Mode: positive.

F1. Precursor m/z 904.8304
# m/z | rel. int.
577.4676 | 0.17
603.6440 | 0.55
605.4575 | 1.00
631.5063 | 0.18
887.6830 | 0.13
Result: Tentative composition C57H110NO6+. Some main peaks are unassigned, so the spectrum may be mixed. Retention time: 1711 s.

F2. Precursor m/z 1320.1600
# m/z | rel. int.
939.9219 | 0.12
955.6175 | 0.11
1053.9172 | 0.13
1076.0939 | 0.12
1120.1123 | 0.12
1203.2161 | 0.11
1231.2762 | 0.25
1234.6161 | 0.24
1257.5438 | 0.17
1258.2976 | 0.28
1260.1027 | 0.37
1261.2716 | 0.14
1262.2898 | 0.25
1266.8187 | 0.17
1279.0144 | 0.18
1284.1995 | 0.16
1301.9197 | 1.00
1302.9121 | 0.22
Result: Tentative composition C90H152NaO4+. This ion alone may not settle the call. Retention time: 1712 s.

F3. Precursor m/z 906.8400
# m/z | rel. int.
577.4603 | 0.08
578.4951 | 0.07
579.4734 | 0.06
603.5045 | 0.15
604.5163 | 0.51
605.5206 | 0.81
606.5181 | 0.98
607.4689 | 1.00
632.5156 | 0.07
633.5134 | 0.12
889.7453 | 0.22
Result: Tentative composition C57H110NO6+. The selected precursor is its M+2 isotope peak. Retention time: 1714 s.

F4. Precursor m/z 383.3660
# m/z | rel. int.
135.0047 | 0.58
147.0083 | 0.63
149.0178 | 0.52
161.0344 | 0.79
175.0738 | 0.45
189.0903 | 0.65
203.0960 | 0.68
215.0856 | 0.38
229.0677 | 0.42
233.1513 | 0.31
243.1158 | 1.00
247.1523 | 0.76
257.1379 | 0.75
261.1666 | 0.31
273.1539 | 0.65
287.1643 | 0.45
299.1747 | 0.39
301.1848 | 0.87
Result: Composition C28H47+; not identified further. A better scan would help confirm this. Some main peaks are unassigned, so the spectrum may be mixed. Retention time: 1715 s.

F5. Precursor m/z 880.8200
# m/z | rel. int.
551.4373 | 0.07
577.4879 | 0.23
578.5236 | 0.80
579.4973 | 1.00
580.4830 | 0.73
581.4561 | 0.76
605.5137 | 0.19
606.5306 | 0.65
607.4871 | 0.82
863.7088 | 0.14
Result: Composition C55H108NO6+; not identified further. The selected precursor is its M+2 isotope peak. Retention time: 1716 s.

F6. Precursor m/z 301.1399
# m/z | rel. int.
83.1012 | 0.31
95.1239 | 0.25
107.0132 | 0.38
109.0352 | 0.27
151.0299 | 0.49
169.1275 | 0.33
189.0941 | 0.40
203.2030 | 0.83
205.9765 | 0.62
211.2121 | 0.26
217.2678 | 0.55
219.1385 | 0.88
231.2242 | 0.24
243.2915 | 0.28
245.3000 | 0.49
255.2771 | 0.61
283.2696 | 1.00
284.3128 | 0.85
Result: Composition C16H22NaO4+; not identified further. A better scan would help confirm this. Retention time: 1719 s.

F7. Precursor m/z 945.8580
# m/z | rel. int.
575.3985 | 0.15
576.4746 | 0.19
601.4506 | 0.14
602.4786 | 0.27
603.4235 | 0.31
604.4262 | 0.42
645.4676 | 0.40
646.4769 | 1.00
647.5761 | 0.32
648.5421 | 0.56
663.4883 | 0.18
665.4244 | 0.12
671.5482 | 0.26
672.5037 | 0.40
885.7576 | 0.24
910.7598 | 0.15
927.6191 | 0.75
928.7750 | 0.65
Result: Tentative composition C59H113N2O6+. This ion alone may not settle the call. Some main peaks are unassigned, so the spectrum may be mixed. Retention time: 1720 s.

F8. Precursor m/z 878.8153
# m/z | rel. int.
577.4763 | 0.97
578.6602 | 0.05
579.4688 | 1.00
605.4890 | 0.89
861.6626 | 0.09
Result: Composition C55H108NO6+; not identified further. A better scan would help confirm this. Some main peaks are unassigned, so the spectrum may be mixed. Retention time: 1724 s.

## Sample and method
Sample origin: Homo sapiens
Mass spectrometer: LTQ Velos ETD
Sample metadata: material: blood plasma; clinical group: undiagnosed disease network participant (proband or relative); method: LC-MS/MS lipidomics, positive mode
Title: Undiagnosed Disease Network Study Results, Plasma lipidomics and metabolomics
